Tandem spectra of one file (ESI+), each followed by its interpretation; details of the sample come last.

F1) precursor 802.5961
86.0963:4 [C5H12N+]
124.9995:2
184.0732:100 [C5H15NO4P+]
185.0766:20
186.0775:6
ID: Likely the lipid PC 36:2;O (C44H84NO9P, [M+H]+). (p = 0.80). Retention time: 855 s. Energy setting: 30.

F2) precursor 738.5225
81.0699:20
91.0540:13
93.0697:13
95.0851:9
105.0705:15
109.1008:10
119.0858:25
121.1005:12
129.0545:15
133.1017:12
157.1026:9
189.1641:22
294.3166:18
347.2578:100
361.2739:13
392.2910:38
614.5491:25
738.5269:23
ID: Low-mass fragments fit 129.0545 C6H9O3+, 119.0858 C9H11+, 109.1008 C8H13+, 95.0851 C7H11+, 93.0697 C7H9+, 91.0540 C7H7+, 81.0699 C6H9+. Retention time: 855 s. Energy setting: 30.

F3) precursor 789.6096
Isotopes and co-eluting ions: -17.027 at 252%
109.0599:7 [C2H9N2O3+]
184.0732:100 [C5H15NO4P+]
185.0768:26
186.0778:12
186.9749:7
234.1398:8
239.8796:7
450.1654:7
ID: Ion formula probably C43H86N2O8P+. Another ion of the same compound would help confirm this. (p = 0.68). Retention time: 857 s. Energy setting: 30.

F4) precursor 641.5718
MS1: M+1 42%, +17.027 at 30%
71.0855:2
83.0490:22 [C5H7O+]
83.0855:2
85.0646:13 [C5H9O+]
85.1013:2
95.0489:14 [C6H7O+]
97.1010:4 [C7H13+]
111.1167:4
113.0595:100 [C6H9O2+]
173.0806:42 [C8H13O4+]
ID: Ion formula probably C39H77O6+. (p = 0.61). Retention time: 857 s. Energy setting: 30.

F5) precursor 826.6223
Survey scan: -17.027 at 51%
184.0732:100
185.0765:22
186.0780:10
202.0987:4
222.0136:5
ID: Ion formula probably C47H87NO8P+. Retention time: 858 s. Energy setting: 30.

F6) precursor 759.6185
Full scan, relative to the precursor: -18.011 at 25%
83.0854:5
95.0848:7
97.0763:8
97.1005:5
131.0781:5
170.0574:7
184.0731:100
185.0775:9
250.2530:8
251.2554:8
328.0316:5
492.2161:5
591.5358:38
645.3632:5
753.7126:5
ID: Low-mass fragments fit 97.1005 C7H13+, 97.0763 C5H9N2+. Retention time: 859 s. Energy setting: 30.

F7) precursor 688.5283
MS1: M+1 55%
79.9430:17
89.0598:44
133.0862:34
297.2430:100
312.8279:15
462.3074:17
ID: Ion formula C38H75NO7P+; adduct and structure open. Retention time: 870 s. Energy setting: 30.

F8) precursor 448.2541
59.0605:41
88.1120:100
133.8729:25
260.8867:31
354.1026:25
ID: Low-mass fragments fit 88.1120 C5H14N+, 59.0605 C2H7N2+. The spectrum may be mixed. Retention time: 873 s. Energy setting: 30.

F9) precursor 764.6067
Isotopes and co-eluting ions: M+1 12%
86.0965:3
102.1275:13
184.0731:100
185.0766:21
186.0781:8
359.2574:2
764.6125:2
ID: A weak lead: PC 34:0, C42H84NO8P, [M+H]+. The selected precursor is its M+2 isotope peak. (p = 0.62). Retention time: 877 s. Energy setting: 30.

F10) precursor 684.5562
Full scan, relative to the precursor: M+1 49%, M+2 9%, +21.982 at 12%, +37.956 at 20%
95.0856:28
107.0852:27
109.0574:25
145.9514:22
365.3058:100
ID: Ion formula probably C43H74NO5+. Retention time: 888 s. Energy setting: 30.

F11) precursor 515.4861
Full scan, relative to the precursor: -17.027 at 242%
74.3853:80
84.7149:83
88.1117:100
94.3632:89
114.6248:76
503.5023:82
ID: Ion formula probably C31H64NO4+. The selected precursor is its M+1 isotope peak. Retention time: 893 s. Energy setting: 30.

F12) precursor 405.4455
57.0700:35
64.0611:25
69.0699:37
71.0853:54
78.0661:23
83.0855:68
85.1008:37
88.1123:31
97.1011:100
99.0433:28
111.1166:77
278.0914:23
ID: Low-mass fragments fit 111.1166 C8H15+, 97.1011 C7H13+, 88.1123 C5H14N+, 85.1008 C6H13+, 83.0855 C6H11+, 71.0853 C5H11+, 69.0699 C5H9+, 57.0700 C4H9+. The spectrum may be mixed. Retention time: 896 s. Energy setting: 30.

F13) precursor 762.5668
86.0962:3
184.0732:100 [C5H15NO4P+]
ID: A weak lead: PC 33:1;O, C41H81NO9P, [M]+. (p = 0.87) The spectrum may be mixed. Retention time: 898 s. Energy setting: 30.

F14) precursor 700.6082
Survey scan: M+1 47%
83.0492:14 [C5H7O+]
97.1010:15 [C7H13+]
111.1163:13 [C8H15+]
113.0593:100 [C6H9O2+]
149.1652:9
173.0811:31 [C8H13O4+]
184.0738:10
565.3737:10
ID: Likely formula C41H78O7 ([M+NH4]+, ion C41H82NO7+). (p = 0.88). Retention time: 900 s. Energy setting: 30.

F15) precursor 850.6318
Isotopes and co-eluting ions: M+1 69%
116.6412:2
184.0732:100 [C5H15NO4P+]
ID: Likely formula C49H88NO8P ([M+H]+, ion C49H89NO8P+). Likely class: Glycerophospholipids. A better scan would help confirm this. (p = 0.71). Retention time: 928 s. Energy setting: 30.

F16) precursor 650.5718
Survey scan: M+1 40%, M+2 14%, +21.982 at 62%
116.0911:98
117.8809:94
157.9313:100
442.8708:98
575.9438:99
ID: Reads as inorganic or metal-containing ion. (p = 0.65). Retention time: 929 s. Energy setting: 30.

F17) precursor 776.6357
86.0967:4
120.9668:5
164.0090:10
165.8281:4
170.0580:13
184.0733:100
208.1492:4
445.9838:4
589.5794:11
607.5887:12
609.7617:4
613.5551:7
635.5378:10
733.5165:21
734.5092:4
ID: A weak lead: PE-Cer 41:1;O3, C43H87N2O7P, [M+H]+. The selected precursor is its M+1 isotope peak. (p = 0.67) The spectrum may be mixed. Retention time: 931 s. Energy setting: 30.

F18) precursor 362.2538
59.0603:63
97.0658:67
99.0440:99 [C5H7O2+]
101.0599:100 [C5H9O2+]
ID: Ion formula probably C18H36NO6+. A better scan would help confirm this. (p = 0.84) The spectrum may be mixed. Retention time: 933 s. Energy setting: 30.

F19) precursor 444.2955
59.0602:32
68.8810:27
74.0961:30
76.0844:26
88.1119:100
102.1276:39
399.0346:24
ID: Low-mass fragments fit 102.1276 C6H16N+, 88.1119 C5H14N+, 74.0961 C4H12N+, 59.0602 C2H7N2+. The spectrum may be mixed. Retention time: 939 s. Energy setting: 30.

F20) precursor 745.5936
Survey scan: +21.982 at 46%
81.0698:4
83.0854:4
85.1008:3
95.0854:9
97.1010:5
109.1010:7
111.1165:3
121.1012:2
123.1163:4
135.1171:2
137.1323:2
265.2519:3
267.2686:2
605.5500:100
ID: Low-mass fragments fit 109.1010 C8H13+, 95.0854 C7H11+. Retention time: 945 s. Energy setting: 30.

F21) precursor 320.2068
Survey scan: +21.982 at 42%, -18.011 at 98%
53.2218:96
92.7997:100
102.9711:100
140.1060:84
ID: Ion formula probably C15H30NO6+. Another ion of the same compound would help confirm this. Some main peaks are unassigned, so the spectrum may be mixed. Retention time: 948 s. Energy setting: 30.

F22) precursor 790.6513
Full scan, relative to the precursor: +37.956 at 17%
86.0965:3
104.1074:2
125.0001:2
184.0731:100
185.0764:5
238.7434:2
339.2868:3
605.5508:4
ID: Likely the lipid PC O-36:2 (C44H86NO7P, [M+NH4]+). The selected precursor is its M+1 isotope peak. (p = 0.73). Retention time: 949 s. Energy setting: 30.

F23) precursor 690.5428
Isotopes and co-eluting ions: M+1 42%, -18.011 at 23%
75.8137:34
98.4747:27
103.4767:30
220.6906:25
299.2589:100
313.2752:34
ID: Ion formula C38H77NO7P+; adduct and structure open. A better scan would help confirm this. Retention time: 951 s. Energy setting: 30.

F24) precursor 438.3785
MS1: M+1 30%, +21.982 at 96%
89.0595:100
128.1279:55
133.0856:71
139.9770:43
177.1121:54
195.1501:51
239.1488:49 [C10H23O6+]
398.2158:41
ID: Ion formula probably C23H52NO6+. A better scan would help confirm this. (p = 0.83). Retention time: 957 s. Energy setting: 30.
Structure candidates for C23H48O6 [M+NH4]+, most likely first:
2-[2-[2-[2-(2-tridecoxyethoxy)ethoxy]ethoxy]ethoxy]ethanol, CCCCCCCCCCCCCOCCOCCOCCOCCOCCO, p=8%
CCC(CCCCCCOCCOCCOCCOCCOCCO)CC(C)C, p=4%
CC(C)CC(C)CCCC(C)CCOCCOCCOCCOCCOCCO, p=3%
something else, p=85%

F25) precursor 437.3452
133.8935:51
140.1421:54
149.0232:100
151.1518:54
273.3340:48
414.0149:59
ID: Ion formula C26H46NO4+; adduct and structure open. The selected precursor is its M+1 isotope peak. Retention time: 957 s. Energy setting: 30.

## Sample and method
Mass spectrometer: Thermo Orbitrap ID-X Tribrid
Run type: pooled QC
Method: positive mode lipidomics, C18
Sample: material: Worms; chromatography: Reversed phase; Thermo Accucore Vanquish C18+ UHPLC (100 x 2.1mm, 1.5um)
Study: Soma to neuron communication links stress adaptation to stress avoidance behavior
